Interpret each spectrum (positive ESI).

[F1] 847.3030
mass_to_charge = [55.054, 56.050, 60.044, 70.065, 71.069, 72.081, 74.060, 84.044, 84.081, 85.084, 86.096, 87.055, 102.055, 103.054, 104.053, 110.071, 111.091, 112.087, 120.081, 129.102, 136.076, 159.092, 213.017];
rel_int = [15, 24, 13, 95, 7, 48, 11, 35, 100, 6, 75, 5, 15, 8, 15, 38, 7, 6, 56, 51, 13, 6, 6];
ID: Fragments with one fitting formula: 136.076 C8H10NO+, 129.102 C6H13N2O+, 120.081 C8H10N+, 112.087 C5H10N3+, 111.091 C6H11N2+, 110.071 C5H8N3+, 103.054 C8H7+, 102.055 C4H8NO2+, 87.055 C3H7N2O+, 86.096 C5H12N+, 84.081 C5H10N+, 84.044 C4H6NO+, 74.060 C3H8NO+, 72.081 C4H10N+, 70.065 C4H8N+, 60.044 C2H6NO+, 56.050 C3H6N+, 55.054 C4H7+. Often a marker: 120.081 (phenylalanine immonium), 110.071 (histidine immonium), 86.096 (leucine or isoleucine immonium); isomers are possible. No confident formula. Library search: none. Eluted at 4.8 min.

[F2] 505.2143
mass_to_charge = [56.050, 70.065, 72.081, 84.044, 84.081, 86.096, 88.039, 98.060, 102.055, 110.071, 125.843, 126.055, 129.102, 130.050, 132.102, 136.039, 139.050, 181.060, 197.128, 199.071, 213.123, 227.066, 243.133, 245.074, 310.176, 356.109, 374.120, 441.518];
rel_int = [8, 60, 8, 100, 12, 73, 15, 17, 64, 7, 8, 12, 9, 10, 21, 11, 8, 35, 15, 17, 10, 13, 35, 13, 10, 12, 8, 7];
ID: Fragments with one fitting formula: 139.050 C6H7N2O2+, 132.102 C6H14NO2+, 130.050 C5H8NO3+, 129.102 C6H13N2O+, 126.055 C6H8NO2+, 110.071 C5H8N3+, 102.055 C4H8NO2+, 98.060 C5H8NO+, 88.039 C3H6NO2+, 86.096 C5H12N+, 84.081 C5H10N+, 84.044 C4H6NO+, 72.081 C4H10N+, 70.065 C4H8N+, 56.050 C3H6N+. Often a marker: 86.096 (leucine or isoleucine immonium), 84.044 (glutamate or glutamine fragment), 70.065 (proline immonium); isomers are possible. No confident formula. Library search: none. Eluted at 3.4 min.

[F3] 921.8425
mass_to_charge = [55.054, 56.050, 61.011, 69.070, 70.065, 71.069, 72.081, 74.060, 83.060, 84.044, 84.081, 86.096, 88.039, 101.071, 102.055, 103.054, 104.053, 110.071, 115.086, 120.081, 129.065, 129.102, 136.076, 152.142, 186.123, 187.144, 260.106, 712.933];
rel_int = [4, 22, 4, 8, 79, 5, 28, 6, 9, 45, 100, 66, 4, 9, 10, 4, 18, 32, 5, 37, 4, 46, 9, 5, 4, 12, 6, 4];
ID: Fragments with one fitting formula: 136.076 C8H10NO+, 129.102 C6H13N2O+, 120.081 C8H10N+, 110.071 C5H8N3+, 102.055 C4H8NO2+, 101.071 C4H9N2O+, 86.096 C5H12N+, 84.081 C5H10N+, 84.044 C4H6NO+, 83.060 C4H7N2+, 74.060 C3H8NO+, 72.081 C4H10N+, 70.065 C4H8N+, 69.070 C5H9+, 56.050 C3H6N+. Often a marker: 120.081 (phenylalanine immonium), 110.071 (histidine immonium), 86.096 (leucine or isoleucine immonium); isomers are possible. No confident formula. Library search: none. Eluted at 4.7 min.

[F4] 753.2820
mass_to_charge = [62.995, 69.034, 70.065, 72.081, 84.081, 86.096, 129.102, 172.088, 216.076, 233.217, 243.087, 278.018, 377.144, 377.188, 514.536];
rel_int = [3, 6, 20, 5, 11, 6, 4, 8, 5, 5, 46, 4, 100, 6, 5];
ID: The ion at 377.144 would be the monomer if this is a proton-bound dimer. Fragments with one fitting formula: 86.096 C5H12N+, 84.081 C5H10N+, 70.065 C4H8N+, 69.034 C4H5O+. Often a marker: 70.065 (proline immonium); isomers are possible. No confident formula. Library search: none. Eluted at 3.7 min.

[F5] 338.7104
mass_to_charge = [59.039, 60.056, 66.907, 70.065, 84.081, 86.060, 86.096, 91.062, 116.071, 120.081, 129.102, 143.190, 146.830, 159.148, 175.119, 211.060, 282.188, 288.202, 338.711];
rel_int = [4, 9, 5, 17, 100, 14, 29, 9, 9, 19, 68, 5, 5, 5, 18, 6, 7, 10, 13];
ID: Fragments with one fitting formula: 129.102 C6H13N2O+, 120.081 C8H10N+, 116.071 C5H10NO2+, 86.096 C5H12N+, 86.060 C4H8NO+, 84.081 C5H10N+, 70.065 C4H8N+. Often a marker: 120.081 (phenylalanine immonium), 86.096 (leucine or isoleucine immonium), 84.081 (lysine or pipecolate immonium); isomers are possible. No confident formula. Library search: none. Eluted at 3.8 min.

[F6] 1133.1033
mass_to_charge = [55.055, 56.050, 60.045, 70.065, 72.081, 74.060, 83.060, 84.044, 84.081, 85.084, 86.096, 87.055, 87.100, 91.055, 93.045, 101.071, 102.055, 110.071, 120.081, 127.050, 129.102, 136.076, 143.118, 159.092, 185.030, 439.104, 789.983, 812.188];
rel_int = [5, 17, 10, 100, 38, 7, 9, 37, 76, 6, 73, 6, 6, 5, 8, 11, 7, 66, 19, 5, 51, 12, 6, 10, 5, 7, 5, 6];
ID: Fragments with one fitting formula: 159.092 C10H11N2+, 143.118 C7H15N2O+, 136.076 C8H10NO+, 129.102 C6H13N2O+, 127.050 C5H7N2O2+, 120.081 C8H10N+, 110.071 C5H8N3+, 102.055 C4H8NO2+, 101.071 C4H9N2O+, 93.045 C5H5N2+, 91.055 C7H7+, 87.055 C3H7N2O+, 86.096 C5H12N+, 84.081 C5H10N+, 84.044 C4H6NO+, 83.060 C4H7N2+, 74.060 C3H8NO+, 72.081 C4H10N+, 70.065 C4H8N+, 60.045 C2H6NO+, 56.050 C3H6N+, 55.055 C4H7+. Often a marker: 120.081 (phenylalanine immonium), 110.071 (histidine immonium), 86.096 (leucine or isoleucine immonium); isomers are possible. No confident formula. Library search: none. Eluted at 4.8 min.

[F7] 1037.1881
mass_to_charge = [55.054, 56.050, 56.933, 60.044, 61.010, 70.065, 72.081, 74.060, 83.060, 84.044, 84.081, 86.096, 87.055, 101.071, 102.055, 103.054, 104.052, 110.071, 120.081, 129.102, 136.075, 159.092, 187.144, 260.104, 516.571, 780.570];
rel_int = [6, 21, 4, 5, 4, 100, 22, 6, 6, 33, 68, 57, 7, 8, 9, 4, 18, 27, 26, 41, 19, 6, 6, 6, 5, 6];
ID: Fragments with one fitting formula: 159.092 C10H11N2+, 136.075 C8H10NO+, 129.102 C6H13N2O+, 120.081 C8H10N+, 110.071 C5H8N3+, 102.055 C4H8NO2+, 101.071 C4H9N2O+, 87.055 C3H7N2O+, 86.096 C5H12N+, 84.081 C5H10N+, 84.044 C4H6NO+, 83.060 C4H7N2+, 74.060 C3H8NO+, 72.081 C4H10N+, 70.065 C4H8N+, 60.044 C2H6NO+, 56.050 C3H6N+, 55.054 C4H7+. Often a marker: 136.075 (tyrosine immonium), 120.081 (phenylalanine immonium), 110.071 (histidine immonium); isomers are possible. No confident formula. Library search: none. Eluted at 4.8 min.

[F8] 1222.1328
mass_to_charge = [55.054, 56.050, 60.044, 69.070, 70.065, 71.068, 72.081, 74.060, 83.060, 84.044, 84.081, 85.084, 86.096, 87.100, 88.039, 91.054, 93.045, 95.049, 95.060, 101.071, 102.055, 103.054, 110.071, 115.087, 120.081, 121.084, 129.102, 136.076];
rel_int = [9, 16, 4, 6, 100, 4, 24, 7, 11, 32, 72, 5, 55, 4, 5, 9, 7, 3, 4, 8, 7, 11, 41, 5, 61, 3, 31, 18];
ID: Fragments with one fitting formula: 136.076 C8H10NO+, 129.102 C6H13N2O+, 120.081 C8H10N+, 115.087 C5H11N2O+, 110.071 C5H8N3+, 103.054 C8H7+, 102.055 C4H8NO2+, 101.071 C4H9N2O+, 93.045 C5H5N2+, 91.054 C7H7+, 86.096 C5H12N+, 84.081 C5H10N+, 84.044 C4H6NO+, 83.060 C4H7N2+, 74.060 C3H8NO+, 72.081 C4H10N+, 70.065 C4H8N+, 69.070 C5H9+, 56.050 C3H6N+, 55.054 C4H7+. Often a marker: 136.076 (tyrosine immonium), 120.081 (phenylalanine immonium), 110.071 (histidine immonium); isomers are possible. No confident formula. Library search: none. Eluted at 4.9 min.

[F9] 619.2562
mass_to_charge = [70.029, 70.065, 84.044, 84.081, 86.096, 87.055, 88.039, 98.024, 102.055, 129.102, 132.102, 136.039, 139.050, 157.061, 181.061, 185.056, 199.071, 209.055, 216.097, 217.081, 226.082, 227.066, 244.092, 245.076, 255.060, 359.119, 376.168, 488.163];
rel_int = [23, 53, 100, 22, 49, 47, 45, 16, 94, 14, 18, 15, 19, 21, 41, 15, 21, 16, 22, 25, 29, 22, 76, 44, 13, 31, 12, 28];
annotation = ["C3H4NO+", "C4H8N+", "C4H6NO+", "C5H10N+", "C5H12N+", "C3H7N2O+", "C3H6NO2+", "C4H4NO2+", "C4H8NO2+", "C6H13N2O+", "C6H14NO2+", "C7H6NO2+", "C6H7N2O2+", "C6H9N2O3+", "C8H9N2O3+", "C7H9N2O4+", "C8H11N2O4+", "C9H9N2O4+", "C8H14N3O4+", "C8H13N2O5+", "C9H12N3O4+", "C9H11N2O5+", "C9H14N3O5+", "C9H13N2O6+", "C10H11N2O6+", "", "", ""]
ID: Best ion formula, uncertain: C24H39N6O13+. Eluted at 3.4 min.

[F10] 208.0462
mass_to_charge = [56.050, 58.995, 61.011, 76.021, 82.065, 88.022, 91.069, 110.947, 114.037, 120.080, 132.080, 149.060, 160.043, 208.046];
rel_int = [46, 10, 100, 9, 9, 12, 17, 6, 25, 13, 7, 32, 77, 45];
annotation = ["C3H6N+", "C2H3S+", "C2H5S+", "C2H6NS+", "C5H8N+", "C3H6NS+", "", "", "C5H8NS+", "", "", "", "C6H10NO2S+", "precursor"]
ID: Best ion formula, uncertain: C7H14NO2S2+. Class: Carboxylic acids and derivatives. Eluted at 3.0 min.
Ranked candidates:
  CSCCC1NC(C(=O)O)CS1 as [M+H]+ (0.24)
  CSCCC(O)NC(CS)C(=O)O as [M+H-H2O]+ (in silico) (0.05)
  something else (0.71)

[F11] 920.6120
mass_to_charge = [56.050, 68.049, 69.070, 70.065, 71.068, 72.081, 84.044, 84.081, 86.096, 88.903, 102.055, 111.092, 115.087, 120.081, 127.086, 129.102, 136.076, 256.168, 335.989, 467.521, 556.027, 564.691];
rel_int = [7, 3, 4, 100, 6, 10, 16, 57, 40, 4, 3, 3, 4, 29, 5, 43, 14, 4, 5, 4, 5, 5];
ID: Fragments with one fitting formula: 136.076 C8H10NO+, 129.102 C6H13N2O+, 120.081 C8H10N+, 86.096 C5H12N+, 84.081 C5H10N+, 84.044 C4H6NO+, 72.081 C4H10N+, 70.065 C4H8N+, 56.050 C3H6N+. Often a marker: 120.081 (phenylalanine immonium), 86.096 (leucine or isoleucine immonium), 84.081 (lysine or pipecolate immonium); isomers are possible. No confident formula. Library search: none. Eluted at 4.5 min.

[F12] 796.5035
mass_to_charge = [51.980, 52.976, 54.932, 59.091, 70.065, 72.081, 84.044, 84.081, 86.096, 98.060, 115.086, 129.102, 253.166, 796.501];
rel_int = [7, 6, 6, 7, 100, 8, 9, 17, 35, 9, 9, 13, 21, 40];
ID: Fragments with one fitting formula: 129.102 C6H13N2O+, 115.086 C5H11N2O+, 98.060 C5H8NO+, 86.096 C5H12N+, 84.081 C5H10N+, 84.044 C4H6NO+, 72.081 C4H10N+, 70.065 C4H8N+. Often a marker: 86.096 (leucine or isoleucine immonium), 84.081 (lysine or pipecolate immonium), 70.065 (proline immonium); isomers are possible. No confident formula. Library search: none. Eluted at 4.0 min.

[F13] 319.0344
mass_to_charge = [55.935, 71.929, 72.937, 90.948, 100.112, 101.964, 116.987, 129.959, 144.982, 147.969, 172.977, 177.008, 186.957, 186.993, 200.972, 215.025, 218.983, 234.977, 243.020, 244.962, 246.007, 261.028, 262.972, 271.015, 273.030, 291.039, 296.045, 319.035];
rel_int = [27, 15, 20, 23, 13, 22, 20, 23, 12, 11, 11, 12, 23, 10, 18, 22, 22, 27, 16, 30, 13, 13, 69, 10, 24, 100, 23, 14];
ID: Reads as inorganic or metal-containing ion. Eluted at 2.4 min.

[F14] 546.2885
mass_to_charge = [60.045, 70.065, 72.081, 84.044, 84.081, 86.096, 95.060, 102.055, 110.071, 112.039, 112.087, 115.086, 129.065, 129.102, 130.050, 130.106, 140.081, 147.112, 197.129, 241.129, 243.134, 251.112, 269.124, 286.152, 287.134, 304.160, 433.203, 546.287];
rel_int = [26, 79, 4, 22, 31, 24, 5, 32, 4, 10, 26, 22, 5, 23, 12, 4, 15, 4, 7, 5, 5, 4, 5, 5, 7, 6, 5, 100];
annotation = ["C2H6NO+", "C4H8N+", "C4H10N+", "C4H6NO+", "C5H10N+", "C5H12N+", "C5H7N2+", "C4H8NO2+", "C5H8N3+", "C5H6NO2+", "C5H10N3+", "C5H11N2O+", "C5H9N2O2+", "C6H13N2O+", "C5H8NO3+", "", "C6H10N3O+", "C6H15N2O2+", "C10H17N2O2+", "", "", "C10H19O7+", "", "", "", "", "C16H29N6O8+", "precursor"]
ID: Best ion formula, uncertain: C22H40N7O9+. This scan alone may not settle the call. Eluted at 3.4 min.

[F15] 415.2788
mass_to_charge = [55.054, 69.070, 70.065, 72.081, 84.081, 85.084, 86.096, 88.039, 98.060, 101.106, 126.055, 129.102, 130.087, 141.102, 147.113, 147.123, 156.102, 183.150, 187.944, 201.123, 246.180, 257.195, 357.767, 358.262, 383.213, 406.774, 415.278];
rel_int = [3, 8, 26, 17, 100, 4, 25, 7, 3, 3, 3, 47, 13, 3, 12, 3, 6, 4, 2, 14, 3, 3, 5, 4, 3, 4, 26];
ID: Fragments with one fitting formula: 156.102 C8H14NO2+, 147.113 C6H15N2O2+, 130.087 C6H12NO2+, 129.102 C6H13N2O+, 88.039 C3H6NO2+, 86.096 C5H12N+, 84.081 C5H10N+, 72.081 C4H10N+, 70.065 C4H8N+, 69.070 C5H9+. Often a marker: 86.096 (leucine or isoleucine immonium), 84.081 (lysine or pipecolate immonium), 70.065 (proline immonium); isomers are possible. Candidate ion formulas, none certain: C21H39N2O6+ 0.23. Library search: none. Eluted at 3.0 min.

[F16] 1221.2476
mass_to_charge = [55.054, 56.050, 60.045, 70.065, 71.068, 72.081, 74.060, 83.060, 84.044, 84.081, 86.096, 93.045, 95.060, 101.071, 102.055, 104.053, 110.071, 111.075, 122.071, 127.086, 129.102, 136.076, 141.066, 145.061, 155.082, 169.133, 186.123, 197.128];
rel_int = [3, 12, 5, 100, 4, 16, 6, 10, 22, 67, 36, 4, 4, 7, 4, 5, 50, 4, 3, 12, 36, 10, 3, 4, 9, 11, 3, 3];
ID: Fragments with one fitting formula: 169.133 C9H17N2O+, 155.082 C7H11N2O2+, 136.076 C8H10NO+, 129.102 C6H13N2O+, 127.086 C6H11N2O+, 110.071 C5H8N3+, 101.071 C4H9N2O+, 86.096 C5H12N+, 84.081 C5H10N+, 84.044 C4H6NO+, 83.060 C4H7N2+, 74.060 C3H8NO+, 72.081 C4H10N+, 70.065 C4H8N+, 56.050 C3H6N+. Often a marker: 110.071 (histidine immonium), 86.096 (leucine or isoleucine immonium), 84.081 (lysine or pipecolate immonium); isomers are possible. No confident formula. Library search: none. Eluted at 4.4 min.

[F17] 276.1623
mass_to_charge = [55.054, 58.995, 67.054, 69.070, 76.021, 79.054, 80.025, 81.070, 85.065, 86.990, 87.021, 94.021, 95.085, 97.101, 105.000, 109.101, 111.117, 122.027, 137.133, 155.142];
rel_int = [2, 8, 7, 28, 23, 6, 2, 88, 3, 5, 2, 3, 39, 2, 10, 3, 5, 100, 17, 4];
annotation = ["", "C2H3S+", "C5H7+", "C5H9+", "C2H6NS+", "C6H7+", "", "C6H9+", "", "C3H3OS+", "", "", "C7H11+", "", "C3H5O2S+", "", "C8H15+", "C3H8NO2S+", "C10H17+", ""]
ID: C13H26NO3S+; most likely C13H25NO3S as [M+H]+. No structure assigned. Eluted at 4.5 min.
Ranked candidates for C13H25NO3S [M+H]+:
  2-(decanoylamino)-3-sulfanylpropanoic acid, CCCCCCCCCC(=O)NC(CS)C(=O)O (in silico) (0.08)
  CC(C)=CCCC(C)(CCO)SCC(N)C(=O)O (0.07)
  CC(C)=CCCC(C)(CCO)OC(=O)C(N)CS (0.05)
  something else (0.80)

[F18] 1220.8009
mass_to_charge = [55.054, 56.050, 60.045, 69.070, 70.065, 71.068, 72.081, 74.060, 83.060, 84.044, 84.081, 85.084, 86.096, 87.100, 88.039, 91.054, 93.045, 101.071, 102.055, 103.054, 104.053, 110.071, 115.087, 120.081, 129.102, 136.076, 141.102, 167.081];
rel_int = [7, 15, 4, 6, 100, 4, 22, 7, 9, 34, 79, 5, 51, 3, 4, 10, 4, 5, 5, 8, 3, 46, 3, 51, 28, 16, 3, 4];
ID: Fragments with one fitting formula: 136.076 C8H10NO+, 129.102 C6H13N2O+, 120.081 C8H10N+, 110.071 C5H8N3+, 103.054 C8H7+, 102.055 C4H8NO2+, 101.071 C4H9N2O+, 91.054 C7H7+, 86.096 C5H12N+, 84.081 C5H10N+, 84.044 C4H6NO+, 83.060 C4H7N2+, 74.060 C3H8NO+, 72.081 C4H10N+, 70.065 C4H8N+, 69.070 C5H9+, 56.050 C3H6N+, 55.054 C4H7+. Often a marker: 136.076 (tyrosine immonium), 120.081 (phenylalanine immonium), 110.071 (histidine immonium); isomers are possible. No confident formula. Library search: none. Eluted at 4.9 min.

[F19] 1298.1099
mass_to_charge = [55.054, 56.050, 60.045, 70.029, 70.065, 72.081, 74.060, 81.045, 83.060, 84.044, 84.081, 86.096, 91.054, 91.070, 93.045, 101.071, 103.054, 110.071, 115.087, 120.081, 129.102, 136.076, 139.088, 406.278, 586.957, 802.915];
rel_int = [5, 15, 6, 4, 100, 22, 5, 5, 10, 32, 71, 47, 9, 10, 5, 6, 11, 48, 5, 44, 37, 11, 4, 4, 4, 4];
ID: Fragments with one fitting formula: 136.076 C8H10NO+, 129.102 C6H13N2O+, 120.081 C8H10N+, 115.087 C5H11N2O+, 110.071 C5H8N3+, 103.054 C8H7+, 101.071 C4H9N2O+, 93.045 C5H5N2+, 91.054 C7H7+, 86.096 C5H12N+, 84.081 C5H10N+, 84.044 C4H6NO+, 83.060 C4H7N2+, 81.045 C4H5N2+, 74.060 C3H8NO+, 72.081 C4H10N+, 70.065 C4H8N+, 60.045 C2H6NO+, 56.050 C3H6N+, 55.054 C4H7+. Often a marker: 120.081 (phenylalanine immonium), 110.071 (histidine immonium), 86.096 (leucine or isoleucine immonium); isomers are possible. No confident formula. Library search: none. Eluted at 4.9 min.

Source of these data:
Organism: Mus musculus
MS platform: Q Exactive
Material: kidney
Extract: 70% methanol
Genotype: wild type
Project: BAAT knockout mouse metabolome
